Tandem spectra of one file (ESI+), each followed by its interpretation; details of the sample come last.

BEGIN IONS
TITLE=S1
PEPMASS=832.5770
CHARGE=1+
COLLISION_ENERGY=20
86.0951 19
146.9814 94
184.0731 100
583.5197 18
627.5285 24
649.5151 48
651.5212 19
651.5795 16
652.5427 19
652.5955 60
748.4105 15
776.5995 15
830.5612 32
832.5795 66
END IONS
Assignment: Ion formula probably C46H84NNaO8P+. Likely class: Glycerophospholipids. This ion alone may not settle the call. (p = 0.87). Elutes at 17.2 min.
Fragment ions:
- 86.0951: C5H12N+
- 146.9814: C2H5NaO4P+
- 627.5285: C39H72NaO4+
- 652.5955: C42H79NNaO2+ (C4H5O6P lost)
- 832.5795: precursor

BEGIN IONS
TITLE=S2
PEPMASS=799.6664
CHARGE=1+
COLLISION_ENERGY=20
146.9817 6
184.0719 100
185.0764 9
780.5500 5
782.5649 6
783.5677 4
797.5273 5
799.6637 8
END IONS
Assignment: Likely formula C46H91N2O6P ([M+H]+, ion C46H92N2O6P+). This scan alone may not settle the call. (p = 0.83) The spectrum may be mixed. Elutes at 17.2 min.
Fragment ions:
- 184.0719: C5H15NO4P+
- 799.6637: precursor

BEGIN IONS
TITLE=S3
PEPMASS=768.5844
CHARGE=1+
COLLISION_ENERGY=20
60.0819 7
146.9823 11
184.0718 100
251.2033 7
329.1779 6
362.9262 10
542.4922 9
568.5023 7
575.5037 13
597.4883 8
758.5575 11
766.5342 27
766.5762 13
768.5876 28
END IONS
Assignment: A weak lead: PC O-36:4, C44H82NO7P, [M+H]+. This scan alone may not settle the call. (p = 0.69) The spectrum may be mixed. Elutes at 17.2 min.
Fragment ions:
- 184.0718: C5H15NO4P+
- 542.4922: C36H64NO2+
- 768.5876: precursor

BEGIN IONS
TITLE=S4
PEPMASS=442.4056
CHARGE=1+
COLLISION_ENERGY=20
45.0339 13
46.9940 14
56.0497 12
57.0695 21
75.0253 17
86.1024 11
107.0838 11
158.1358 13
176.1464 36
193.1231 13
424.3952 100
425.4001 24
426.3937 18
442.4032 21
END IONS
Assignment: Ranked ion formulas (unconfirmed): C27H56NOS+ (score 0.33, explains 38%). Losses from the precursor: H2O to 424.3952. Small ions: 57.0695 C4H9+, 56.0497 C3H6N+, 45.0339 C2H5O+. Elutes at 17.2 min.

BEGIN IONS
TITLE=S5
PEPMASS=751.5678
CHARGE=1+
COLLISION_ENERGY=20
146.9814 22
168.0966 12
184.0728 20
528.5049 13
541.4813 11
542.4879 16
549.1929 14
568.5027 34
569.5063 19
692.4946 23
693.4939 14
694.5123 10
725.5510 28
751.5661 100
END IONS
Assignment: A weak lead: SM 36:2;O2, C41H81N2O6P, [M+Na]+. This scan alone may not settle the call. (p = 0.66). Elutes at 17.2 min.
Fragment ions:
- 146.9814: C2H5NaO4P+
- 542.4879: C34H65NNaO2+
- 568.5027: C36H67NNaO2+ (C5H14NO4P lost)
- 692.4946: C38H72NNaO6P+ (C3H9N lost)
- 693.4939: C37H71N2NaO6P+ (C4H10 lost)
- 694.5123: C38H74NNaO6P+ (C3H7N lost)
- 751.5661: precursor

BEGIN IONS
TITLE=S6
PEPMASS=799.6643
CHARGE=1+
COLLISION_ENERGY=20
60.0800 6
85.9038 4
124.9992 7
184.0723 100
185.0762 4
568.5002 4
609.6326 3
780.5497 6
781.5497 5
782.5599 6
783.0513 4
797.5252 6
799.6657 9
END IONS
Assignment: Likely the lipid SM 41:2;O2 (C46H91N2O6P, [M+H]+). (p = 0.85). Elutes at 17.2 min.
Fragment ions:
- 60.0800: C3H10N+
- 124.9992: C2H6O4P+
- 184.0723: C5H15NO4P+
- 799.6657: precursor

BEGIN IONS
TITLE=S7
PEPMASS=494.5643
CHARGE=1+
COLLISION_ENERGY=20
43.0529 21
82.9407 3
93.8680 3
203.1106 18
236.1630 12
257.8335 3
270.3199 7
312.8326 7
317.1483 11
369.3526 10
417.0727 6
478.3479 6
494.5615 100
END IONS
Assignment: Ion formula probably C34H72N+. This scan alone may not settle the call. Elutes at 17.2 min.

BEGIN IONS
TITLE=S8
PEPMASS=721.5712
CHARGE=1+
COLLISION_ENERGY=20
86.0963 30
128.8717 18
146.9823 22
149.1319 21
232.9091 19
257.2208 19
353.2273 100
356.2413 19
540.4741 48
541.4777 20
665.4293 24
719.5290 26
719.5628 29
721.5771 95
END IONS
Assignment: Small ions: 149.1319 C11H17+, 86.0963 C5H12N+. Elutes at 17.2 min.

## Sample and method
Sample origin: Homo sapiens
MS platform: Bruker TIMS tof MS
Sample: material: urine; extract: FASP residue (concentrate); chromatography: Reversed phase; Bruker Intensity Solo 1.8 C18-2 (2.1 × 100 mm 1.8 μm 90 Å)
Study: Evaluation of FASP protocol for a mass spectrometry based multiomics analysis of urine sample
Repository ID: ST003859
